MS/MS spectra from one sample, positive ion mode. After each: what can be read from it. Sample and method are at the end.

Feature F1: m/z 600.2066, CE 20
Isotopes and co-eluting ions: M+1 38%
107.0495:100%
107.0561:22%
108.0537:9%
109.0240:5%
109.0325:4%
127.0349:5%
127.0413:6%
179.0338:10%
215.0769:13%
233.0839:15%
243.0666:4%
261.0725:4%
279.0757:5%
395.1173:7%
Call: Best ion formula, uncertain: C30H34NO12+. A better scan would help confirm this. (p = 0.78). Elutes at 0.2 min.
Peak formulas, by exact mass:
107.0495: C7H7O+
179.0338: C9H7O4+
215.0769: C6H15O8+
243.0666: C14H11O4+
395.1173: C15H23O12+

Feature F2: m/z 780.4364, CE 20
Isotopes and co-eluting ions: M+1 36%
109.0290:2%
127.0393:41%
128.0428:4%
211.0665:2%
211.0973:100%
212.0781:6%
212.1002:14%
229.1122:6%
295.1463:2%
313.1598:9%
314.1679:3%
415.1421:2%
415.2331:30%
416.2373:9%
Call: Ion C37H66NO16+, likely [M+NH4]+ of C37H62O16; structure open. Likely class: Saccharolipids. (p = 0.95). Elutes at 2.0 min.
Peak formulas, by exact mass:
127.0393: C6H7O3+
211.0973: C11H15O4+
212.0781: C6H14NO7+
313.1598: C23H21O+
415.2331: C21H35O8+
Structure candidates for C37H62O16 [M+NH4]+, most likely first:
0.24 CC(C)CC(=O)OC1C(CO)OC(OC2(CO)OC(CO)C(OC(=O)CC(C)C)C2OC(=O)CC(C)C)C(OC(=O)CC(C)C)C1OC(=O)CC(C)C
0.05 CC(C)CC(=O)OCC1OC(COC(=O)CC(C)C)(OC2OC(CO)C(OC(=O)CC(C)C)C(OC(=O)CC(C)C)C2OC(=O)CC(C)C)C(O)C1O
0.05 CC(C)CC(=O)OCC1OC(CO)(OC2OC(CO)C(OC(=O)CC(C)C)C(O)C2OC(=O)CC(C)C)C(OC(=O)CC(C)C)C1OC(=O)CC(C)C
0.03 CC(C)CC(=O)OCC1OC(OC2(CO)OC(COC(=O)CC(C)C)C(OC(=O)CC(C)C)C2OC(=O)CC(C)C)C(OC(=O)CC(C)C)C(O)C1O
0.63 none of these

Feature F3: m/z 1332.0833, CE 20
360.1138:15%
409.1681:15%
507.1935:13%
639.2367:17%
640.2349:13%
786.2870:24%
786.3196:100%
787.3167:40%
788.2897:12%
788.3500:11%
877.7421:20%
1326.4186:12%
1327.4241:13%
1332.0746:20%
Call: Reads as multiply charged ion. Another ion of the same compound would help confirm this. (p = 0.90) The spectrum may be mixed. Elutes at 2.0 min.

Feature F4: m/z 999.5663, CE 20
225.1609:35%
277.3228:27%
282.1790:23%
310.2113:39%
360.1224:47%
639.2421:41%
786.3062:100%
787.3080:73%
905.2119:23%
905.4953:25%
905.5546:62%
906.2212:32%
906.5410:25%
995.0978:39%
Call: Reads as multiply charged ion. Another ion of the same compound would help confirm this. (p = 0.90) The spectrum may be mixed. Elutes at 2.0 min.

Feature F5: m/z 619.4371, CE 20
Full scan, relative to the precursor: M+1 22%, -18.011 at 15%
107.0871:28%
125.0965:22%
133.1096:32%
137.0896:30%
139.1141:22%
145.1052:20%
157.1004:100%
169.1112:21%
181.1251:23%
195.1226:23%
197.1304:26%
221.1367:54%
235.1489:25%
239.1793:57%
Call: Low-mass fragments fit 107.0871 C8H11+. Elutes at 2.0 min.

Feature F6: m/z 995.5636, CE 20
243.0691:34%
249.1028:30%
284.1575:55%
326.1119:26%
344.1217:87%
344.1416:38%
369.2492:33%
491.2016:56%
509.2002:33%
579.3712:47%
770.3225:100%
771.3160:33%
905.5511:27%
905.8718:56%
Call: Reads as multiply charged ion. Another ion of the same compound would help confirm this. (p = 0.90) The spectrum may be mixed. Elutes at 2.1 min.

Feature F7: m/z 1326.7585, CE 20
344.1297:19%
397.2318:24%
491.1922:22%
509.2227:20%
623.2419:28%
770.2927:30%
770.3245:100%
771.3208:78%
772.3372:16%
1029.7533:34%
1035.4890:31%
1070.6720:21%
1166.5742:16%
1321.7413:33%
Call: Reads as multiply charged ion. Another ion of the same compound would help confirm this. (p = 0.90) The spectrum may be mixed. Elutes at 2.1 min.

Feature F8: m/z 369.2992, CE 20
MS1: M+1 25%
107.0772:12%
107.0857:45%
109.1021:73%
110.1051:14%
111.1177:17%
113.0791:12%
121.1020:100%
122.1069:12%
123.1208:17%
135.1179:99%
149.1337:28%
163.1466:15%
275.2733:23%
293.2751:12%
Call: Best ion formula, uncertain: C22H41O4+. (p = 0.58). Elutes at 2.6 min.
Peak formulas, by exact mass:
107.0857: C8H11+
109.1021: C8H13+
111.1177: C8H15+
121.1020: C9H13+
135.1179: C10H15+
149.1337: C11H17+
163.1466: C12H19+
275.2733: C20H35+ (loss of C2H6O4)

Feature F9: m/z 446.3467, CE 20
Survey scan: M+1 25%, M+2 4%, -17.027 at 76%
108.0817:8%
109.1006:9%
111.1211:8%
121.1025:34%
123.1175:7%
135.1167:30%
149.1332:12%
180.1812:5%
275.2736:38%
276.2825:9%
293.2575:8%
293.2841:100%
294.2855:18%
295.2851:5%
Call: Low-mass fragments fit 149.1332 C11H17+, 123.1175 C9H15+, 121.1025 C9H13+, 108.0817 C7H10N+. Elutes at 2.6 min.

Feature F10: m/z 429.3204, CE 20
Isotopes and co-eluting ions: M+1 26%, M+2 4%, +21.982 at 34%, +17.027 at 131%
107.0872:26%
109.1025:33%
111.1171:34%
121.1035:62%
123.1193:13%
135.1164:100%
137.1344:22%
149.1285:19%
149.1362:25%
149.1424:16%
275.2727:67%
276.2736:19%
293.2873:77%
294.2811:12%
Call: Low-mass fragments fit 111.1171 C8H15+, 109.1025 C8H13+, 107.0872 C8H11+. Tentative formulas, best first: C25H41N4O2+ (58% of fragment height). Elutes at 2.6 min.

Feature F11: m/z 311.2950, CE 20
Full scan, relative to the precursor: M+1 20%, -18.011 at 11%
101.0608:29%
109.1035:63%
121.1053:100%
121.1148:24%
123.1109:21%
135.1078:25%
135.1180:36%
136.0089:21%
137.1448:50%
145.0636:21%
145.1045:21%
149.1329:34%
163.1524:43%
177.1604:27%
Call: Best ion formula, uncertain: C20H39O2+. A better scan would help confirm this. Some main peaks are unassigned, so the spectrum may be mixed. Elutes at 3.0 min.

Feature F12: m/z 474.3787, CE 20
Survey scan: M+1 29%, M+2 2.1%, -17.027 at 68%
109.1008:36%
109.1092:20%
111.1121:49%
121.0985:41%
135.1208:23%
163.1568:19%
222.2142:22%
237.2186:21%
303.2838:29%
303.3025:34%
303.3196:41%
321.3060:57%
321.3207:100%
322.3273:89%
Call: Low-mass fragments fit 163.1568 C6H19N4O+. Elutes at 3.0 min.

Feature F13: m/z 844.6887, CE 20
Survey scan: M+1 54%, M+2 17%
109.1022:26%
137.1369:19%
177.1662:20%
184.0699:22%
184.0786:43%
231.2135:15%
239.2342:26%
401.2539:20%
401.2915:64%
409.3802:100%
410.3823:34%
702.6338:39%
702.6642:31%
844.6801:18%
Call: Tentatively the lipid HexCer 42:1;O4 (C48H93NO10, [M+H]+). A better scan would help confirm this. (p = 0.59). Elutes at 6.3 min.
Peak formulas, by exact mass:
109.1022: C8H13+
401.2539: C21H37O7+
401.2915: C22H41O6+
409.3802: C30H49+
702.6338: C45H84NO4+ (loss of C3H10O6)
702.6642: C42H88NO6+ (loss of C6H6O4)
844.6801: precursor

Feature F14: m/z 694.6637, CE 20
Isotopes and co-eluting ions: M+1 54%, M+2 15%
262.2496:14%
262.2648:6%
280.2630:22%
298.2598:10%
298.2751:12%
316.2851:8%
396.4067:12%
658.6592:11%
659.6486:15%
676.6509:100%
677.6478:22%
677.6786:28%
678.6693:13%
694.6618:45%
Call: Best ion formula, uncertain: C44H88NO4+. A better scan would help confirm this. Elutes at 6.4 min.

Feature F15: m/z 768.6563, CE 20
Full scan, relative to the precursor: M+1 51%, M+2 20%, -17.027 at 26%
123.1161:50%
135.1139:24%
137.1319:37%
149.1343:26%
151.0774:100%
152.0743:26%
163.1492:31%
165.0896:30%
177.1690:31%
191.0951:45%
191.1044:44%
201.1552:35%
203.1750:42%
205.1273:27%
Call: Best ion formula, uncertain: C53H86NO2+. A better scan would help confirm this. Some main peaks are unassigned, so the spectrum may be mixed. Elutes at 7.1 min.

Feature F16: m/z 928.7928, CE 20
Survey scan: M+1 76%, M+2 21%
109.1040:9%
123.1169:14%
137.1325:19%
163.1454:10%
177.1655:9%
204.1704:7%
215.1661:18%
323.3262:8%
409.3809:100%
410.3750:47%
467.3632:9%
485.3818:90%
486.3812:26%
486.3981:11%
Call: Best ion formula, uncertain: C58H106NO7+. A better scan would help confirm this. (p = 0.73). Elutes at 7.5 min.
Peak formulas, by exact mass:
123.1169: C9H15+
137.1325: C10H17+
177.1655: C13H21+
215.1661: C12H23O3+
409.3809: C30H49+
467.3632: C35H47+
486.3812: C27H52NO6+
486.3981: C31H52NO3+

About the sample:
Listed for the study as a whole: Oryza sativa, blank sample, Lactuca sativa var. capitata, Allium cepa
Instrument: Waters Xevo G2 Q-Tof
This injection: organism: Cichorium endivia; growth med: soil (promix and vermiculite); tissue: leaf, stem
Project: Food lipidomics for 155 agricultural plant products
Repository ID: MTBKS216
